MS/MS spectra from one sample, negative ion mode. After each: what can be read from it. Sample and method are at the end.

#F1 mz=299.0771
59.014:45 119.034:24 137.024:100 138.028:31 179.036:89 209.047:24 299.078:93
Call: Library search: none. No formula scored well. Precursor loses C6H10O5 to 137.024. Low-mass fragments fit 59.014 C2H3O2-. Collision energy 50.

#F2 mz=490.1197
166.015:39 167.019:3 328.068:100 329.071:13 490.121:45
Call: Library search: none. No formula scored well. Precursor loses C6H10O5 to 328.068, C12H20O10 to 166.015. Collision energy 50.

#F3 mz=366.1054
134.048:17[C5H4N5-] 206.069:7[C8H8N5O2-] 250.095:43[C10H12N5O3-] 322.116:39[C13H16N5O5-] 366.106:100[precursor]
Call: Ion C14H16N5O7-, likely [M-H]- of C14H17N5O7; structure open. Estimated probability 0.84. Collision energy 50.
Ranked candidates for C14H17N5O7 [M-H]-: 12% O=C(O)CC(Nc1ncnc2c1ncn2C1CC(O)C(CO)O1)C(=O)O (in silico); 6% Nc1ncnc2c1ncn2C1OC(CC(CC(=O)O)C(=O)O)C(O)C1O; 5% Nc1ncnc2c1ncn2C1OC(COC(=O)CCC(=O)O)C(O)C1O; 77% something else
